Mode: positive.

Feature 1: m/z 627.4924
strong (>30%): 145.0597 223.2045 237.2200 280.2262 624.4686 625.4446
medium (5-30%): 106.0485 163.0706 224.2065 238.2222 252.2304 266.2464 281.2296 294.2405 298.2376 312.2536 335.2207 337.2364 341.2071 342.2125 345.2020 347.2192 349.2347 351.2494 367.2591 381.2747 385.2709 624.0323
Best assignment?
C35H67N2O7+; most likely C35H66N2O7 as [M+H]+. No structure assigned. A better scan would help confirm this. It comes off at 9.6 min.
Ranked candidates for C35H66N2O7 [M+H]+: CC(C)CCCCCCCCCCC(=O)OC(CCCCCCCCCCC(C)C)CC(=O)NCC(=O)NC(CO)C(=O)O (in silico): 4%; CCCCCCCCCCCCCC(=O)OC(CCCCCCCCCCCCC)CC(=O)NCC(=O)NC(CO)C(=O)O (in silico): 3%; NAGlySer 14:0/16:0, CCCCCCCCCCCCCC(=O)OC(CCCCCCCC)CCCCCCC(=O)NCC(=O)NC(CO)C(=O)O: 3%; other: 90%
Peak formulas, by exact mass: 106.0485 C3H8NO3+; 145.0597 C5H9N2O3+; 163.0706 C5H11N2O4+; 223.2045 C15H27O+; 237.2200 C16H29O+; 252.2304 C16H30NO+; 266.2464 C17H32NO+; 280.2262 C17H30NO2+; 294.2405 C18H32NO2+; 298.2376 C20H30N2+•; 341.2071 C22H29O3+; 342.2125 C17H30N2O5+•; 351.2494 C21H35O4+

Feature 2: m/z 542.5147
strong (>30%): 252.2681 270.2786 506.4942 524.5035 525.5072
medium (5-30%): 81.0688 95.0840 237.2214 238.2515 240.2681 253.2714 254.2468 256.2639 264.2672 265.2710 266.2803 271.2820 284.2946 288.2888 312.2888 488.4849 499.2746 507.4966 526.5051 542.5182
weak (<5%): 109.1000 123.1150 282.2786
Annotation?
The ion is C33H68NO4+. A better scan would help confirm this. It comes off at 9.7 min.

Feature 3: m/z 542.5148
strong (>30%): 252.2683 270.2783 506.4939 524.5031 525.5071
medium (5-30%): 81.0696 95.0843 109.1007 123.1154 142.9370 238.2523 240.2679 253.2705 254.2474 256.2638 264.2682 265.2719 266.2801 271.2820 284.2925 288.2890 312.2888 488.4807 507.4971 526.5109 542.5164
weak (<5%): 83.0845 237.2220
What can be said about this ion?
The ion is C33H68NO4+. A better scan would help confirm this. It comes off at 9.7 min.

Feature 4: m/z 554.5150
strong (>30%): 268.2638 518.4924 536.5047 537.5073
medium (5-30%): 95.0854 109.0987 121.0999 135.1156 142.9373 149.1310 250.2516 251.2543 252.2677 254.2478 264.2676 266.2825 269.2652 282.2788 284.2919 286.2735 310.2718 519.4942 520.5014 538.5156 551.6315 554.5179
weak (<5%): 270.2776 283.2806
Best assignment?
Neutral losses: 2 H2O to 518.4924. Low-mass fragments fit 149.1310 C11H17+, 135.1156 C10H15+, 121.0999 C9H13+, 95.0854 C7H11+. It comes off at 9.7 min.

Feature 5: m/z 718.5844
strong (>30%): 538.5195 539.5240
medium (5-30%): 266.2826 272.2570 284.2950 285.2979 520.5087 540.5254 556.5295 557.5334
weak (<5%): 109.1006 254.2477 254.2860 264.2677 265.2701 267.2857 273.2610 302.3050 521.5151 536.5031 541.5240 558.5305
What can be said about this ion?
The ion is C40H80NO9+. A better scan would help confirm this. It comes off at 9.7 min.

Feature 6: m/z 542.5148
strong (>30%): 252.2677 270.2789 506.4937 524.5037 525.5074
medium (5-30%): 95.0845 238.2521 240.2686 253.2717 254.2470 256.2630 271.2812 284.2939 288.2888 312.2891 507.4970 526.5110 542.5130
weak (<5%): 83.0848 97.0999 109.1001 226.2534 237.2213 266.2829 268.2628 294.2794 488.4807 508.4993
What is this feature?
The ion is C33H68NO4+. A better scan would help confirm this. It comes off at 9.7 min.

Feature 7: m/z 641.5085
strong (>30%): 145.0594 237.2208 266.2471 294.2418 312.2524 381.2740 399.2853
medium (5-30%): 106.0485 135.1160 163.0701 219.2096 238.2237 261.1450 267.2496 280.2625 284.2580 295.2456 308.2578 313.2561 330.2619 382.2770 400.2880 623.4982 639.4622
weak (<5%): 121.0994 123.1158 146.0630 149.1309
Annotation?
The ion is C36H69N2O7+. Likely class: Carboxylic acids and derivatives. It comes off at 9.8 min.
Peak formulas, by exact mass: 106.0485 C3H8NO3+; 121.0994 C9H13+; 123.1158 C9H15+; 135.1160 C10H15+; 145.0594 C5H9N2O3+; 149.1309 C11H17+; 163.0701 C5H11N2O4+; 219.2096 C16H27+; 261.1450 C16H21O3+; 266.2471 C17H32NO+; 280.2625 C18H34NO+; 294.2418 C18H32NO2+; 312.2524 C18H34NO3+; 330.2619 C18H36NO4+

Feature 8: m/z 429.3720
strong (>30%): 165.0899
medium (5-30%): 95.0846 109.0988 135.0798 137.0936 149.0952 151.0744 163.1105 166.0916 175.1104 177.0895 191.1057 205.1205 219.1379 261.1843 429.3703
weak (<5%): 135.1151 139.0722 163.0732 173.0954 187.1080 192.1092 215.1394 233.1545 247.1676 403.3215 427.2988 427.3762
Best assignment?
C29H49O2+; most likely C29H48O2 as [M+H]+. No structure assigned. Likely class: Prenol lipids. It comes off at 9.8 min.
Ranked candidates for C29H48O2 [M+H]+: C=C(C)CCCC(C)CCCC(C)CCCC1(C)CCc2c(C)c(O)c(C)c(C)c2O1: 30%; C=C(C)C(CCC(C)CCCC(C)C)CCC1(C)CCc2c(C)c(O)c(C)c(C)c2O1: 3%; other: 67%
Peak formulas, by exact mass: 95.0846 C7H11+; 135.0798 C9H11O+; 149.0952 C10H13O+; 151.0744 C9H11O2+; 163.1105 C11H15O+; 165.0899 C10H13O2+; 175.1104 C12H15O+; 177.0895 C11H13O2+; 191.1057 C12H15O2+; 205.1205 C13H17O2+; 429.3703 C29H49O2+ (precursor)

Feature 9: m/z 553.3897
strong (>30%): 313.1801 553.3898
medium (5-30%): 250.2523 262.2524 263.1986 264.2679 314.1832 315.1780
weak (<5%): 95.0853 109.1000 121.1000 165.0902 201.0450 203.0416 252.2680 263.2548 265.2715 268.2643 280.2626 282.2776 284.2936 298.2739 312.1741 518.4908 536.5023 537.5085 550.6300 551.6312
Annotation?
Best ion formula, uncertain: C30H58NaO5S+. It comes off at 9.8 min.
Ranked candidates for C30H58O5S [M+Na]+: Didodecyl 3,3'-sulphinylbispropionate, CCCCCCCCCCCCOC(=O)CC[S+]([O-])CCC(=O)OCCCCCCCCCCCC: 37%; other: 63%
Peak formulas, by exact mass: 263.1986 C17H27O2+; 313.1801 C17H29O3S+; 553.3898 C30H58NaO5S+ (precursor)

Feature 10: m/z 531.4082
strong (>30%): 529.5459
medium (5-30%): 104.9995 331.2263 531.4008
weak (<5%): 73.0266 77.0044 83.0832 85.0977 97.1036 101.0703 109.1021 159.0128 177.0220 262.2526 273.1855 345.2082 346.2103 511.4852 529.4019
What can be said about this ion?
The ion is C30H59O5S+. A better scan would help confirm this. Much of the strong signal is not assigned to this ion. It comes off at 9.9 min.

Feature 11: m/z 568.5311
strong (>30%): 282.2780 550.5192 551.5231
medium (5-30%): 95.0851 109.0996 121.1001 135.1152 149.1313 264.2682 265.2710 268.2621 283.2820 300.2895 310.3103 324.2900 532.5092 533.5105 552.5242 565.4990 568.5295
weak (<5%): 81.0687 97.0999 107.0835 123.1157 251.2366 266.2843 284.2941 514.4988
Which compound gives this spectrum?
Best ion formula, uncertain: C35H70NO4+. It comes off at 9.9 min.

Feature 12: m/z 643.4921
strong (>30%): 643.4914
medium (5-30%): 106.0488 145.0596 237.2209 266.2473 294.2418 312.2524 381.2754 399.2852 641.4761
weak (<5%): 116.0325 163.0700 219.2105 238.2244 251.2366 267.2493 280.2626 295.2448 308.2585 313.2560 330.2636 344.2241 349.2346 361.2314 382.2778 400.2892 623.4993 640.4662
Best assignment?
Low-mass fragments fit 145.0596 C5H9N2O3+, 116.0325 C4H6NO3+, 106.0488 C3H8NO3+. It comes off at 9.9 min.

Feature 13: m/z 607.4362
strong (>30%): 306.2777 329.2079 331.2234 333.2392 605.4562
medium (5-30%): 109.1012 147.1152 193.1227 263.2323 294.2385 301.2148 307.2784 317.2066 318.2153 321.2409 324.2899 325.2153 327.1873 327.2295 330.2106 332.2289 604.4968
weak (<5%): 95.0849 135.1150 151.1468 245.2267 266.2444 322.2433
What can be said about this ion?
Low-mass fragments fit 147.1152 C11H15+, 109.1012 C8H13+. It comes off at 9.9 min.

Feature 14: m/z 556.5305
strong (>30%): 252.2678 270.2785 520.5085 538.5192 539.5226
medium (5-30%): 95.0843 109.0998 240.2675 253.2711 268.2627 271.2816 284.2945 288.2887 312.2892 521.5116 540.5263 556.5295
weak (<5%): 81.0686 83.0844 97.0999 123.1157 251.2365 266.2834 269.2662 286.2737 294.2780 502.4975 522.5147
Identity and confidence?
The ion is C34H70NO4+. A better scan would help confirm this. It comes off at 9.9 min.

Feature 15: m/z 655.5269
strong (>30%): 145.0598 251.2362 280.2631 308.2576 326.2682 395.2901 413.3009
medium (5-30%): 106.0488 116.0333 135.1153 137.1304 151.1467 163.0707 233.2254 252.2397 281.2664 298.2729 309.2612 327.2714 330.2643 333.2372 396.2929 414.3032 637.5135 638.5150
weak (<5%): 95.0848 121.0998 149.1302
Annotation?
C37H71N2O7+; most likely C37H70N2O7 as [M+H]+. No structure assigned. It comes off at 10.0 min.

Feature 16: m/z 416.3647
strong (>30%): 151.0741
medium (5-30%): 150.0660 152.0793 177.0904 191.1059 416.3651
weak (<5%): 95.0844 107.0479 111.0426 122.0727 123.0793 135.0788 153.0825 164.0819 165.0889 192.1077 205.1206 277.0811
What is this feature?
Tentative formulas, best first: C24H51NO2P+ (81% of fragment height). It comes off at 10.0 min.

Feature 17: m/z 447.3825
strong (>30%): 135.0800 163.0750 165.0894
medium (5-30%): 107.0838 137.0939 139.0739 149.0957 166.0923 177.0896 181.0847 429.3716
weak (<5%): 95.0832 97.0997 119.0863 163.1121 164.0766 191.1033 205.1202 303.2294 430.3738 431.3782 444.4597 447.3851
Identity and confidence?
C29H51O3+; most likely C29H50O3 as [M+H]+. No structure assigned. Likely class: Prenol lipids. It comes off at 10.1 min.
Ranked candidates for C29H50O3 [M+H]+: Tocopherylquinone, CC1=C(C)C(=O)C(CCC(C)(O)CCCC(C)CCCC(C)CCCC(C)C)=C(C)C1=O: 50%; CC1=C(C)C(=O)C2(CCC(C)CCCC(C)CCCC(C)CCCC(C)C)OC2(C)C1=O: 6%; CC1=C(C)C2=C(CCC(C)(CCCC(C)CCCC(C)CCCC(C)C)O2)C(C)(O)C1=O: 6%; Cc1c(O)c(C)c2c(c1CO)OC(C)(CCCC(C)CCCC(C)CCCC(C)C)CC2: 5%; CC1=C(C)C(C)(O)C(=O)C2=C1OC(C)(CCCC(C)CCCC(C)CCCC(C)C)CC2: 4%; other: 29%
Peak formulas, by exact mass: 107.0838 C8H11+; 135.0800 C9H11O+; 137.0939 C9H13O+; 139.0739 C8H11O2+; 149.0957 C10H13O+; 165.0894 C10H13O2+; 177.0896 C11H13O2+; 181.0847 C10H13O3+

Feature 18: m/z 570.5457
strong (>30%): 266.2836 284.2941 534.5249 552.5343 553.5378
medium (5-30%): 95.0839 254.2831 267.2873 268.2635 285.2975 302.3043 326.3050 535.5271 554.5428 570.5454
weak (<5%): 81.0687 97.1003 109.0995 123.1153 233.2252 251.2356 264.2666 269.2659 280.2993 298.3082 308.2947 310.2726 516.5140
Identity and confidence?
The ion is C35H72NO4+. A better scan would help confirm this. It comes off at 10.2 min.

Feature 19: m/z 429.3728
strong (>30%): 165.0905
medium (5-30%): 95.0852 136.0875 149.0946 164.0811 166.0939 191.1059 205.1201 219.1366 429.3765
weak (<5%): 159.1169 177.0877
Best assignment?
C29H49O2+; most likely C29H48O2 as [M+H]+. No structure assigned. Likely class: Prenol lipids. It comes off at 10.3 min.
Ranked candidates for C29H48O2 [M+H]+: C=C(C)CCCC(C)CCCC(C)CCCC1(C)CCc2c(C)c(O)c(C)c(C)c2O1: 30%; C=C(C)C(CCC(C)CCCC(C)C)CCC1(C)CCc2c(C)c(O)c(C)c(C)c2O1: 3%; other: 67%
Peak formulas, by exact mass: 95.0852 C7H11+; 149.0946 C10H13O+; 164.0811 C10H12O2+•; 165.0905 C10H13O2+; 191.1059 C12H15O2+; 205.1201 C13H17O2+; 219.1366 C14H19O2+

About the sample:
Species: Homo sapiens
Acquired on: maXis
Preparation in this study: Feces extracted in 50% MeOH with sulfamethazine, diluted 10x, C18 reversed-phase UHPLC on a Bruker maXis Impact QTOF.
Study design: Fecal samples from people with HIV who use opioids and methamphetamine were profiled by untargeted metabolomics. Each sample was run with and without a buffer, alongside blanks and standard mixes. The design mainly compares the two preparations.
Material: feces
Treatment: no buffer
Clinical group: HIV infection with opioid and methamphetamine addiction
Method: C18 RP-UHPLC, Bruker maXis Impact
Extract: 50% methanol
Dataset: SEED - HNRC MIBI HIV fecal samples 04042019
